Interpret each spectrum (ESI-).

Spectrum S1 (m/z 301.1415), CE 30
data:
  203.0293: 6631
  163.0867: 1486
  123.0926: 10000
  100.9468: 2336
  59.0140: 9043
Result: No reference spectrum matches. Formula: undetermined. Low-mass fragments fit 123.0926 C7H11N2-, 59.0140 C2H3O2-. The spectrum may be mixed. RT = 5.5 min

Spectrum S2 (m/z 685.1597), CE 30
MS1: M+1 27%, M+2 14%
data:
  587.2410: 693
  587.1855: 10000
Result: Tentative composition C29H33O19-. Another ion of the same compound would help confirm this. Much of the strong signal is not assigned to this ion. RT = 5.6 min

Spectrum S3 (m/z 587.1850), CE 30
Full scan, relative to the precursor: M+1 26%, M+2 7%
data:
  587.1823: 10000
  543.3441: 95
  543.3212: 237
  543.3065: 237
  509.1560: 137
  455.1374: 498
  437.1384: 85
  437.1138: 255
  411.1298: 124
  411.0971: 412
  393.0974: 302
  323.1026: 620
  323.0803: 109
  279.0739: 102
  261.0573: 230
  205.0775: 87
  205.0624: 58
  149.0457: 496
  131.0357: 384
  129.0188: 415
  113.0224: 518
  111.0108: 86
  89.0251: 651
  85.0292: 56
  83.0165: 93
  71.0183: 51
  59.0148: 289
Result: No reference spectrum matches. Formula: undetermined. Low-mass fragments fit 89.0251 C3H5O3-, 85.0292 C4H5O2-. Often a marker: 89.0251 (lactate); isomers are possible. RT = 5.6 min

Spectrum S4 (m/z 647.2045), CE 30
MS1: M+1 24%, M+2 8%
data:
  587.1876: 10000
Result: Ion formula C24H39O20-; adduct and structure open. Another ion of the same compound would help confirm this. RT = 5.6 min

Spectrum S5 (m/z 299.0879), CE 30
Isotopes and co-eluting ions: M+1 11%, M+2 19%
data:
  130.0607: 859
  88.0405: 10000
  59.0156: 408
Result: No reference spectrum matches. Tentative formulas, best first: C12H15N2O7- (score 0.64, explains 57%). If right, neutral C12H16N2O7, [M-H]-. Low-mass fragments fit 88.0405 C3H6NO2-. RT = 5.6 min

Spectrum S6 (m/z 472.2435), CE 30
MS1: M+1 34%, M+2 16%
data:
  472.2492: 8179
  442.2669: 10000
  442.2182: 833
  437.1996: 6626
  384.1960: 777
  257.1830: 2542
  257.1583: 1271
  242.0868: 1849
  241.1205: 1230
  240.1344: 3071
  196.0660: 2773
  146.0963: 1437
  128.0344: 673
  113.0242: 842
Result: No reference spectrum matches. Formula: undetermined. Low-mass fragments fit 128.0344 C5H6NO3-, 113.0242 C5H5O3-. RT = 5.6 min

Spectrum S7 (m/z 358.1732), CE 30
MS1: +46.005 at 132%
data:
  144.0732: 6392
  127.0516: 10000  # C5H7N2O2-
  88.0391: 6660
  61.9869: 2793
Result: Tentative composition C14H24N5O6-. (p = 0.51). RT = 5.6 min

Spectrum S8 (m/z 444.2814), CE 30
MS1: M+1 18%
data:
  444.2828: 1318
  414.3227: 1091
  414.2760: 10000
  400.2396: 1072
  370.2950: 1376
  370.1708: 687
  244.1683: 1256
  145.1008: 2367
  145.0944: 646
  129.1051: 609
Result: Tentative composition C20H38N5O6-. This scan alone may not settle the call. RT = 5.6 min

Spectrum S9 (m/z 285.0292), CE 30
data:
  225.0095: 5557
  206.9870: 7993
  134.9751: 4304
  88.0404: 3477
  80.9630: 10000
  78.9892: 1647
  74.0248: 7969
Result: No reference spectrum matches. Tentative formulas, best first: C8H11ClFN2O6- (score 0.75, explains 92%). Under C8H11ClFN2O6-: main product ions: 225.0095 C6H7ClFN2O4-, 206.9870 C7H5ClFO4-, 88.0404 C3H6NO2-, 74.0248 C2H4NO2-. RT = 5.7 min

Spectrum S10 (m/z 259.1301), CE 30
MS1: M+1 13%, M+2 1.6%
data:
  197.1275: 2808
  171.1467: 3230
  167.1169: 1995
  130.0867: 10000  # C6H12NO2-
  129.0998: 789
  128.0353: 1659  # C5H6NO3-
  102.0582: 1091
  101.0718: 465  # C4H9N2O-
  84.0773: 707
  72.0086: 655  # C2H2NO2-
Result: C11H19N2O5-; most likely C11H20N2O5 as [M-H]-. No structure assigned. Class: Carboxylic acids and derivatives. This scan alone may not settle the call. (p = 0.93). RT = 5.7 min.
Chance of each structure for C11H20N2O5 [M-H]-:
- Glu-Leu, CC(C)CC(NC(=O)C(N)CCC(=O)O)C(=O)O, p=0.20
- glutamylisoleucine, CCC(C)C(NC(=O)C(N)CCC(=O)O)C(=O)O, p=0.10
- none of these, p=0.70

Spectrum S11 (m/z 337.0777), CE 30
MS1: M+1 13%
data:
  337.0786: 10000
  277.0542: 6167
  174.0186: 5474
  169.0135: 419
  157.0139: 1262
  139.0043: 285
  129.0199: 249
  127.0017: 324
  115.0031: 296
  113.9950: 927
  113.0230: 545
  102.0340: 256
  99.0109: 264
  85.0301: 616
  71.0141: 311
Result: Tentative composition C12H17O11-. The call may need more than this one scan. RT = 5.8 min

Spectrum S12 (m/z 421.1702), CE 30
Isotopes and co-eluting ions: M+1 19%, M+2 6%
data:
  275.0981: 1036  # C9H15N4O6-
  256.0901: 3999
  225.0128: 937
  164.0696: 10000
  128.0360: 8481  # C5H6NO3-
Result: Ion formula C19H25N4O7-; adduct and structure open. This scan alone may not settle the call. (p = 0.94). RT = 5.8 min

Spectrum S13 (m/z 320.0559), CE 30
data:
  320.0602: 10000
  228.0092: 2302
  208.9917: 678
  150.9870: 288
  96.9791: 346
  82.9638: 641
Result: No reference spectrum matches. Tentative formulas, best first: C10H14N3O7S- (score 0.28, explains 67%). RT = 5.8 min

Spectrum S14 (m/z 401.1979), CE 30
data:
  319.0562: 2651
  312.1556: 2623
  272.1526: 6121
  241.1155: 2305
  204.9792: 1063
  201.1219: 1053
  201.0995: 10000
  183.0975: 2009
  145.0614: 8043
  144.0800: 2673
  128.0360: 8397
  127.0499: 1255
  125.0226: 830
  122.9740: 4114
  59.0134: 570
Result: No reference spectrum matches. Formula: undetermined. Low-mass fragments fit 145.0614 C5H9N2O3-, 128.0360 C5H6NO3-, 59.0134 C2H3O2-. The spectrum may be mixed. RT = 5.8 min

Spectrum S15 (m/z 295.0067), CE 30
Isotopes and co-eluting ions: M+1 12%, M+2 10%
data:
  148.0073: 5654  # C4H6NO3S-
  120.0119: 1212  # C3H6NO2S-
  114.0182: 10000
  102.0007: 6562
  86.0249: 2566  # C3H4NO2-
  70.0291: 7969  # C3H4NO-
  64.9529: 1963  # HS2-
  41.9978: 1147  # CNO-
Result: C8H11N2O6S2-; most likely C8H12N2O6S2 as [M-H]-. No structure assigned. Class: Carboxylic acids and derivatives. (p = 0.99). RT = 5.8 min.
Chance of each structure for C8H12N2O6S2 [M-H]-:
- O=CNC(CSSCC(NC=O)C(=O)O)C(=O)O, p=0.48
- O=CNC(CSSCC(C=O)NC(=O)O)C(=O)O, p=0.12
- NC(CSSCC(C(=O)O)N(C=O)C=O)C(=O)O, p=0.06
- none of these, p=0.34

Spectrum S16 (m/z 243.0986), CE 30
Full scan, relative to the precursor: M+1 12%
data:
  153.0663: 1048  # C7H9N2O2-
  149.0717: 10000  # C8H9N2O-
  147.0593: 1027
  126.0618: 952
  122.0602: 3120  # C7H8NO-
  121.0627: 622  # C3H9N2O3-
  121.0580: 1864
  121.0534: 621
  109.0798: 2803
  107.0375: 876
  81.0469: 3179
  73.0324: 483
  73.0243: 483
  71.0153: 1428
  40.0183: 536  # C2H2N-
Result: Tentative composition C10H15N2O5-. Another ion of the same compound would help confirm this. (p = 0.87). RT = 5.9 min

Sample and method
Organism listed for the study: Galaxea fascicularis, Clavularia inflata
MS platform: ABI Sciex 6600 TripleTOF
Run details: treatment: control (27 °C); material: whole coral holobiont; method: HILIC, negative mode; time: 72 h; chromatography: HILIC; ACQUITY UPLC BEH Amide (100 x 2.1mm,1.7um)
Study: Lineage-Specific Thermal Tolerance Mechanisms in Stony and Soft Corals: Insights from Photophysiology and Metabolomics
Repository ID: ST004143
